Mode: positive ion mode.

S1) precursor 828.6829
> 828.685 : 100% (C48H95NO7P+ (precursor))
> 769.479 : 2%
> 645.487 : 2% (C36H70O7P+ (loss of C12H25N))
> 184.073 : 15% (C5H15NO4P+)
Annotation: Ion C48H95NO7P+, likely [M+H]+ of C48H94NO7P; structure open. (p = 0.83). tR 531 s.

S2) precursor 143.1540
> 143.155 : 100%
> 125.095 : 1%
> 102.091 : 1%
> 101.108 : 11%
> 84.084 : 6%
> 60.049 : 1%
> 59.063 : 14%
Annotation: Ion C8H19N2+, likely [M+H]+ of C8H18N2; structure open. tR 495 s.

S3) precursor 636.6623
> 636.666 : 100% (C42H86NO2+ (precursor))
> 634.647 : 1%
> 619.640 : 15% (C42H83O2+ (loss of NH3))
> 619.589 : 2%
> 618.654 : 23% (C42H84NO+ (loss of H2O))
> 601.635 : 2%
> 493.492 : 2%
> 409.397 : 1%
> 368.390 : 7% (C24H50NO+)
> 353.339 : 2%
> 325.314 : 1%
> 311.292 : 2%
> 307.299 : 1% (C21H39O+)
> 286.316 : 1%
> 283.260 : 1%
> 268.301 : 15% (C18H38N+)
> 241.211 : 1%
> 227.197 : 2%
> 213.183 : 2%
> 199.168 : 2%
> 155.181 : 1% (C11H23+)
> 85.102 : 1% (C6H13+)
Annotation: The ion is C42H86NO2+. This scan alone may not settle the call. (p = 0.91). tR 557 s.
Structure candidates for C42H85NO2 [M+H]+, most likely first: 6% N-[(2S,3R)-3-hydroxyoctadecan-2-yl]tetracosanamide, CCCCCCCCCCCCCCCCCCCCCCCC(=O)NC(C)C(O)CCCCCCCCCCCCCCC; 6% N-(1-hydroxyoctadecan-2-yl)tetracosanamide, CCCCCCCCCCCCCCCCCCCCCCCC(=O)NC(CO)CCCCCCCCCCCCCCCC; 88% something else

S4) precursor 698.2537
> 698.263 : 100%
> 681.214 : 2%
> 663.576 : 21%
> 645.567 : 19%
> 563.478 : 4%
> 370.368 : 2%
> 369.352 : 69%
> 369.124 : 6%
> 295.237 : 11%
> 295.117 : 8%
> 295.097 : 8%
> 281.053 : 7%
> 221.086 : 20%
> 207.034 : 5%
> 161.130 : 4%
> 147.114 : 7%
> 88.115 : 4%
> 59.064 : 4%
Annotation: Likely siloxane background ion. This scan alone may not settle the call. (p = 0.93). tR 522 s.

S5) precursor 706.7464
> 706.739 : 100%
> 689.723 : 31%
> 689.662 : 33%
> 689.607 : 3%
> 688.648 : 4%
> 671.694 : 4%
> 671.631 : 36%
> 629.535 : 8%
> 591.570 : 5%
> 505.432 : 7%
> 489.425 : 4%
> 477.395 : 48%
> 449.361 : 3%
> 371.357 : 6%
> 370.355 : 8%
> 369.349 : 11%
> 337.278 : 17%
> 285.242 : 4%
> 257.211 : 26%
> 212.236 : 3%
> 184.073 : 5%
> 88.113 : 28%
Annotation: Mass differences fit NH3 to 689.723. Small ions: 88.113 C5H14N+. No confident formula. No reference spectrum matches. tR 566 s.

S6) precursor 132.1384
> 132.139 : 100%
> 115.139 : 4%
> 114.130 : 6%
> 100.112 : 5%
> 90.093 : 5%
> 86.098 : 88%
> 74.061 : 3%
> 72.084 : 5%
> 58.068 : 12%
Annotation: The ion is C7H18NO+. This scan alone may not settle the call. tR 521 s.

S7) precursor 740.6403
> 740.639 : 100% (C44H86NO7+ (precursor))
> 723.609 : 5%
> 722.450 : 2%
> 681.515 : 8%
> 681.486 : 2%
> 681.444 : 2%
> 680.558 : 3% (C41H76O7+•)
> 604.597 : 2%
> 599.490 : 4% (C35H67O7+ (loss of C9H19N))
> 579.538 : 5% (C37H71O4+ (loss of C7H15NO3))
> 557.498 : 5%
> 551.507 : 14% (C35H67O4+ (loss of C9H19NO3))
> 467.376 : 29% (C28H51O5+)
> 439.349 : 5%
> 395.364 : 2%
> 395.349 : 5%
> 369.363 : 4%
> 350.344 : 6% (C23H44NO+)
> 322.221 : 1%
> 282.283 : 3%
> 118.124 : 2% (C6H16NO+)
> 88.117 : 2%
Annotation: Ion formula probably C44H86NO7+. (p = 0.51). tR 505 s.

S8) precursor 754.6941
> 754.693 : 100% (C46H92NO6+ (precursor))
> 752.193 : 1%
> 737.670 : 1% (C46H89O6+ (loss of NH3))
> 737.565 : 1%
> 736.724 : 2%
> 719.612 : 2%
> 719.554 : 1%
> 711.509 : 1%
> 695.477 : 2%
> 695.452 : 1%
> 694.581 : 2%
> 639.567 : 2%
> 613.553 : 4%
> 591.614 : 1%
> 579.526 : 1%
> 571.471 : 2%
> 551.517 : 2%
> 551.494 : 1%
> 523.473 : 1% (C33H63O4+)
> 480.416 : 2%
> 381.324 : 1%
> 88.113 : 22%
Annotation: Ion formula probably C46H92NO6+. (p = 0.76). tR 549 s.

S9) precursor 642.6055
> 642.608 : 15% (C39H80NO5+ (precursor))
> 625.576 : 2%
> 607.567 : 100% (C39H75O4+ (loss of H2O + NH3))
> 341.305 : 18% (C21H41O3+)
Annotation: Ion formula probably C39H80NO5+. tR 532 s.

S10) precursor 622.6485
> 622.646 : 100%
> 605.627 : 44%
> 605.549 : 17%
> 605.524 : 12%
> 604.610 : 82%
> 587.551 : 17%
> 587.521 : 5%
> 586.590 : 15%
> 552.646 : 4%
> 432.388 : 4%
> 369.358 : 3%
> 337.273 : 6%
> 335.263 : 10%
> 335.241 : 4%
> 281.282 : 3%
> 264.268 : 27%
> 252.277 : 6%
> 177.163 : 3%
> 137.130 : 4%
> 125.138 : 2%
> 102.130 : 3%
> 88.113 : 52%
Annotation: Likely inorganic or metal-containing ion. This scan alone may not settle the call. (p = 0.76). tR 493 s.

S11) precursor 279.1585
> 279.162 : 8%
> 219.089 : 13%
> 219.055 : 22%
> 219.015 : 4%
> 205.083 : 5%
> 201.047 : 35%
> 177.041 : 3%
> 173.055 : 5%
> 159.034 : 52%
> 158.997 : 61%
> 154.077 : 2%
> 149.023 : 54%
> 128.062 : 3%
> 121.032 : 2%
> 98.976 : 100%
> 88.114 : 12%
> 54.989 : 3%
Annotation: Reads as calcium adduct ion (CaC10H27N2O4+). (p = 0.73). tR 501 s.

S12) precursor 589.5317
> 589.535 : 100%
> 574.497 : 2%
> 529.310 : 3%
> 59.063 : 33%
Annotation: The ion is C37H69N2O3+. Another ion of the same compound would help confirm this. tR 491 s.

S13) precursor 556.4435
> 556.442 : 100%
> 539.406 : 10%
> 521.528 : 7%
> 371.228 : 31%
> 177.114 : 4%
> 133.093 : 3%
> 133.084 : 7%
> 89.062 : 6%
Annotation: The ion is C28H62NO9+. This scan alone may not settle the call. tR 491 s.

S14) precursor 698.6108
> 680.602 : 7% (C45H78NO3+ (loss of H2O))
> 663.638 : 4%
> 663.608 : 7%
> 647.599 : 3%
> 647.571 : 7%
> 591.375 : 3%
> 509.445 : 5%
> 467.412 : 6% (C29H55O4+)
> 453.423 : 3%
> 453.398 : 12% (C31H51NO+•)
> 439.385 : 7%
> 425.394 : 4%
> 425.362 : 11% (C26H49O4+)
> 371.364 : 6%
> 370.355 : 10%
> 369.353 : 100% (C27H45+)
> 367.337 : 11% (C27H43+)
> 243.218 : 4%
> 233.227 : 4%
> 161.129 : 4%
> 149.135 : 3%
> 147.119 : 4%
Annotation: Ion C45H80NO4+, likely [M+NH4]+ of C45H76O4; structure open. (p = 0.79). tR 553 s.

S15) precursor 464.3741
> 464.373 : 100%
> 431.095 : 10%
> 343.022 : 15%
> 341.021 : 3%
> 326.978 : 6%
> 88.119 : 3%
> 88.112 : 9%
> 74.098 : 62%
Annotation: Ion formula probably C28H50NO4+. This scan alone may not settle the call. tR 493 s.

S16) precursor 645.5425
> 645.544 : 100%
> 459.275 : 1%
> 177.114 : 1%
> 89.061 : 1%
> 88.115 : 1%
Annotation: The ion is C39H74NaO5+. Another ion of the same compound would help confirm this. tR 509 s.

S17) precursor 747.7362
> 747.731 : 24% (C48H95N2O3+ (precursor))
> 729.690 : 4%
> 729.575 : 2%
> 687.559 : 2%
> 687.505 : 3%
> 648.659 : 8%
> 648.623 : 26%
> 630.660 : 2%
> 630.621 : 100% (C42H80NO2+ (loss of C6H15NO))
> 628.621 : 5%
> 612.621 : 7%
> 600.601 : 5%
> 445.367 : 4%
> 429.368 : 5%
> 370.361 : 5%
> 282.292 : 3%
> 280.269 : 4%
> 264.269 : 13% (C18H34N+)
> 262.254 : 7% (C18H32N+)
> 250.244 : 2%
> 185.077 : 3%
> 184.073 : 20%
Annotation: A weak lead: Cer 48:3;O2, C48H91NO3, [M+NH4]+. (p = 0.60). tR 509 s.

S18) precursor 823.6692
> 823.664 : 100% (C46H93N2NaO6P+ (precursor))
> 764.591 : 24% (C43H84NNaO6P+ (loss of C3H9N))
> 640.599 : 13%
Annotation: Lipid SM 41:1;O2 (C46H93N2O6P, [M+Na]+); chains and positions are not fixed. (p = 0.95). tR 495 s.

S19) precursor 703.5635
> 703.566 : 100% (C45H76NaO4+ (precursor))
> 701.305 : 1%
> 686.567 : 3% (C45H75NaO3+•)
> 685.558 : 14% (C45H74NaO3+ (loss of H2O))
> 632.485 : 4%
> 629.486 : 1%
> 617.451 : 1%
> 615.475 : 22% (C40H64NaO3+ (loss of C5H12O))
> 614.471 : 4%
> 603.476 : 1%
> 599.449 : 1%
> 585.468 : 1% (C39H62NaO2+ (loss of C6H14O2))
> 571.445 : 1%
> 563.444 : 2%
> 533.442 : 1%
> 335.221 : 5%
> 319.224 : 1% (C18H32NaO3+)
> 317.210 : 3%
> 247.132 : 3%
> 195.094 : 1%
> 184.074 : 3% (C9H12O4+•)
Annotation: Probably CE 18:2;O2, C45H76O4, as [M+Na]+. Another ion of the same compound would help confirm this. (p = 0.77). tR 551 s.

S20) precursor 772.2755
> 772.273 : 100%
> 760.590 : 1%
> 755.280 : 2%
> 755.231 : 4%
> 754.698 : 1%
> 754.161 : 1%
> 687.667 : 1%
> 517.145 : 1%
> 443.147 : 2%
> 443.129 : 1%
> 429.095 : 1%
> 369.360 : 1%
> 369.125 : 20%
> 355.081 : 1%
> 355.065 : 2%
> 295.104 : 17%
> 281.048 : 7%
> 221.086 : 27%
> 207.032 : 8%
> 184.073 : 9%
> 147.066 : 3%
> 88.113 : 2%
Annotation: Likely siloxane background ion. (p = 0.95). tR 546 s.

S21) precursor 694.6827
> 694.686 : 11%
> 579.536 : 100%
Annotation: Likely inorganic or metal-containing ion. (p = 0.80). tR 522 s.

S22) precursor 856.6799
> 856.678 : 100% (C49H95NO8P+ (precursor))
> 853.923 : 1%
> 797.594 : 1%
> 797.509 : 2%
> 791.552 : 3%
> 773.549 : 2%
> 761.506 : 3%
> 673.508 : 2%
> 184.073 : 11% (C5H15NO4P+)
Annotation: Ion formula probably C49H95NO8P+. (p = 0.84). tR 521 s.

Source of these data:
Sample origin: Mus musculus
Genotype: db/m
Health: control
Material: plasma
Enos background: +/+
Dataset: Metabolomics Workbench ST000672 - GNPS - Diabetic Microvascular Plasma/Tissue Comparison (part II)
